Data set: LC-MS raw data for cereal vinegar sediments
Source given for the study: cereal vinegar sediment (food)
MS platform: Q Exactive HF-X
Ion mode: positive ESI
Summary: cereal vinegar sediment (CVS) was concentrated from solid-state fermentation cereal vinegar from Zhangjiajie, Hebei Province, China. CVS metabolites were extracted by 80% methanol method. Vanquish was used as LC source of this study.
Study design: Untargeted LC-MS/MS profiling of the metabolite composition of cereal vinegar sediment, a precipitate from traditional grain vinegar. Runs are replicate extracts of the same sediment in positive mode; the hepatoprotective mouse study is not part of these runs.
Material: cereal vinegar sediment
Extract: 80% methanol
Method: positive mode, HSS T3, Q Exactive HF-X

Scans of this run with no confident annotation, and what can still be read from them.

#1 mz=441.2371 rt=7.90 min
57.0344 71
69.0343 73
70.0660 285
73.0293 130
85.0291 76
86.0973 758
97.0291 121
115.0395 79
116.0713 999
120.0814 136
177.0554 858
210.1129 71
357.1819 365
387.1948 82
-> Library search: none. Tentative formulas, best first: C25H33N2O5+ (87% of fragment height). Fragments with one fitting formula: 120.0814 C8H10N+, 116.0713 C5H10NO2+, 115.0395 C5H7O3+, 97.0291 C5H5O2+, 86.0973 C5H12N+, 85.0291 C4H5O2+, 73.0293 C3H5O2+, 70.0660 C4H8N+, 69.0343 C4H5O+. Often a marker: 86.0973 (leucine or isoleucine immonium), 70.0660 (proline immonium); isomers are possible.

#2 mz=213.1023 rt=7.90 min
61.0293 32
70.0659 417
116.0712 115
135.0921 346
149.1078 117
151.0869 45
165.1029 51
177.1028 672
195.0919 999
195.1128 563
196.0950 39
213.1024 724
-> Likely formula C13H12N2O ([M+H]+, ion C13H13N2O+).

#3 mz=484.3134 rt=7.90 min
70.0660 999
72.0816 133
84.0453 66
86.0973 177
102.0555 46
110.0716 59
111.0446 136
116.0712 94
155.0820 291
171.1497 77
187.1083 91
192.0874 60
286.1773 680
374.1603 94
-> Likely formula C23H41N5O6 ([M+H]+, ion C23H42N5O6+). Estimated probability 0.79.
Peaks:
  70.0660: C4H8N+
  72.0816: C4H10N+
  84.0453: C4H6NO+
  86.0973: C5H12N+
  102.0555: C4H8NO2+
  110.0716: C5H8N3+
  111.0446: C6H7O2+
  116.0712: C5H10NO2+
  155.0820: C7H11N2O2+
  171.1497: C9H19N2O+
  187.1083: C8H15N2O3+
  192.0874: C7H14NO5+
  286.1773: C13H24N3O4+

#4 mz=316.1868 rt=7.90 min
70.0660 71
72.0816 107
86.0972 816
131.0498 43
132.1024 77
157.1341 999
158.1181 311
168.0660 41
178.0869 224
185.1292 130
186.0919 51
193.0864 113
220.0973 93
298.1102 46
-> Likely formula C14H25N3O5 ([M+H]+, ion C14H26N3O5+). Estimated probability 0.84.
Peaks:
  70.0660: C4H8N+
  72.0816: C4H10N+
  86.0972: C5H12N+
  131.0498: C9H7O+
  132.1024: C6H14NO2+
  157.1341: C8H17N2O+
  158.1181: C8H16NO2+
  168.0660: C8H10NO3+
  185.1292: C9H17N2O2+
  186.0919: C12H12NO+
  193.0864: C11H13O3+
  220.0973: C12H14NO3+ (C2H12N2O2 lost)

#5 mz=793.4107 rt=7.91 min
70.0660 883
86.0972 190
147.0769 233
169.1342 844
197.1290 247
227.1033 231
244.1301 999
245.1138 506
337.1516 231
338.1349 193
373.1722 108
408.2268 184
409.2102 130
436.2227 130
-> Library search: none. Formula: undetermined. Fragments with one fitting formula: 169.1342 C9H17N2O+, 147.0769 C5H11N2O3+, 86.0972 C5H12N+, 70.0660 C4H8N+. Often a marker: 86.0972 (leucine or isoleucine immonium), 70.0660 (proline immonium); isomers are possible.

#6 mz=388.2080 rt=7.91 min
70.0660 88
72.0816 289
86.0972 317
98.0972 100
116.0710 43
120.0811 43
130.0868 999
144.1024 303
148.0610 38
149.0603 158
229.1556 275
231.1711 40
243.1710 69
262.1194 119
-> Ion formula probably C17H30N3O7+. Estimated probability 0.56.
Peaks:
  70.0660: C4H8N+
  72.0816: C4H10N+
  86.0972: C5H12N+
  98.0972: C6H12N+
  116.0710: C5H10NO2+
  120.0811: C8H10N+
  130.0868: C6H12NO2+
  144.1024: C7H14NO2+
  149.0603: C9H9O2+
  229.1556: C11H21N2O3+
  243.1710: C12H23N2O3+

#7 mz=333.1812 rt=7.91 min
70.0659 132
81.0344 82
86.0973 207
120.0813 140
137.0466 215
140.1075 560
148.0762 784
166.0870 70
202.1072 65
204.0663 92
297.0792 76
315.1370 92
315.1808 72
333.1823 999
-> Ion formula probably C18H25N2O4+. Another ion of the same compound would help confirm this. Estimated probability 0.58.
Peaks:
  70.0659: C4H8N+
  81.0344: C5H5O+
  86.0973: C5H12N+
  120.0813: C8H10N+
  140.1075: C8H14NO+
  148.0762: C9H10NO+
  166.0870: C9H12NO2+
  204.0663: C11H10NO3+
  333.1823: C18H25N2O4+ precursor

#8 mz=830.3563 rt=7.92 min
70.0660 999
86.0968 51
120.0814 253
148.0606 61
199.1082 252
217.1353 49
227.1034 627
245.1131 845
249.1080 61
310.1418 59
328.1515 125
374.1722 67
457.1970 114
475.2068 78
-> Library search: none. Formula: undetermined. Fragments with one fitting formula: 120.0814 C8H10N+, 86.0968 C5H12N+, 70.0660 C4H8N+. Often a marker: 120.0814 (phenylalanine immonium), 70.0660 (proline immonium); isomers are possible.

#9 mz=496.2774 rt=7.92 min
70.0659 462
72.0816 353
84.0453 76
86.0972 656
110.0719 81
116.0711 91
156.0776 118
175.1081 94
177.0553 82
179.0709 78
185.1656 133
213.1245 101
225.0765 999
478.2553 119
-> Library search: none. Formula: undetermined. Fragments with one fitting formula: 156.0776 C6H10N3O2+, 116.0711 C5H10NO2+, 110.0719 C5H8N3+, 86.0972 C5H12N+, 84.0453 C4H6NO+, 72.0816 C4H10N+, 70.0659 C4H8N+. Often a marker: 86.0972 (leucine or isoleucine immonium), 70.0659 (proline immonium); isomers are possible.

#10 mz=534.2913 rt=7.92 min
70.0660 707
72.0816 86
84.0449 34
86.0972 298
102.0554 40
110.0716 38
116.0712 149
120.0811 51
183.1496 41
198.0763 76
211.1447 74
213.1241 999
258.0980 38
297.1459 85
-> Ion formula probably C26H40N5O7+. Estimated probability 0.60.
Peaks:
  70.0660: C4H8N+
  72.0816: C4H10N+
  86.0972: C5H12N+
  102.0554: C4H8NO2+
  116.0712: C5H10NO2+
  120.0811: C8H10N+
  183.1496: C10H19N2O+
  198.0763: C9H12NO4+
  211.1447: C11H19N2O2+
  213.1241: C10H17N2O3+
  297.1459: C14H21N2O5+

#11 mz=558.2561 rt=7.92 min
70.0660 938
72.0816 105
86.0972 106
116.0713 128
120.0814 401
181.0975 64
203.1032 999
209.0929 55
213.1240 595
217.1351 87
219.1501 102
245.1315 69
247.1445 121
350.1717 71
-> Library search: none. Formula: undetermined. Fragments with one fitting formula: 120.0814 C8H10N+, 116.0713 C5H10NO2+, 86.0972 C5H12N+, 72.0816 C4H10N+, 70.0660 C4H8N+. Often a marker: 120.0814 (phenylalanine immonium), 70.0660 (proline immonium); isomers are possible.

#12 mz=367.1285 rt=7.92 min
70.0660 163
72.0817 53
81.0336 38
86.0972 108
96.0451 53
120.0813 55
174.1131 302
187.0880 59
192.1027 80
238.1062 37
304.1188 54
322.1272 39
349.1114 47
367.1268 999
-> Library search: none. Tentative formulas, best first: C20H19N2O5+ (65% of fragment height). The first would be C20H18N2O5 as [M+H]+. Assuming C20H19N2O5+: fragments: 192.1027 C11H14NO2+, 187.0880 C11H11N2O+, 120.0813 C8H10N+, 96.0451 C5H6NO+, 81.0336 C5H5O+, 72.0817 C4H10N+, 70.0660 C4H8N+.

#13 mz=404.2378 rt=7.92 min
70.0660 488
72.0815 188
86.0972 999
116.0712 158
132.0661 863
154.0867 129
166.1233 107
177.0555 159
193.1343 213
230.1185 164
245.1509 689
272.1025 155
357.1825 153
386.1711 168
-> Ion formula probably C18H34N3O7+. Estimated probability 0.52.
Peaks:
  70.0660: C4H8N+
  72.0815: C4H10N+
  86.0972: C5H12N+
  116.0712: C5H10NO2+
  132.0661: C5H10NO3+
  154.0867: C8H12NO2+
  166.1233: C10H16NO+
  177.0555: C10H9O3+
  193.1343: C11H17N2O+
  245.1509: C11H21N2O4+
  272.1025: C11H16N2O6+•

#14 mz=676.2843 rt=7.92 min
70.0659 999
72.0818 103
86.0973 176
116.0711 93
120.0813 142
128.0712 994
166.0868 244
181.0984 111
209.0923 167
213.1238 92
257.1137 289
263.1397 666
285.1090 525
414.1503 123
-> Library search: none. Formula: undetermined. Fragments with one fitting formula: 128.0712 C6H10NO2+, 120.0813 C8H10N+, 116.0711 C5H10NO2+, 86.0973 C5H12N+, 70.0659 C4H8N+. Often a marker: 86.0973 (leucine or isoleucine immonium), 70.0659 (proline immonium); isomers are possible.

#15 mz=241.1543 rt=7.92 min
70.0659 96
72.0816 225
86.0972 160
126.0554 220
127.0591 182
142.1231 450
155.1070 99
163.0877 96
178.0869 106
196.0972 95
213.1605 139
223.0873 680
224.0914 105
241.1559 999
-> Ion formula probably C12H21N2O3+. Estimated probability 0.82.
Peaks:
  70.0659: C4H8N+
  72.0816: C4H10N+
  86.0972: C5H12N+
  126.0554: C6H8NO2+
  142.1231: C8H16NO+ (C4H5NO2 lost)
  155.1070: C9H15O2+ (C3H6N2O lost)
  163.0877: C9H11N2O+ (C3H10O2 lost)
  178.0869: C10H12NO2+ (C2H9NO lost)
  196.0972: C10H14NO3+ (C2H7N lost)
  213.1605: C11H21N2O2+ (CO lost)
  241.1559: C12H21N2O3+ precursor
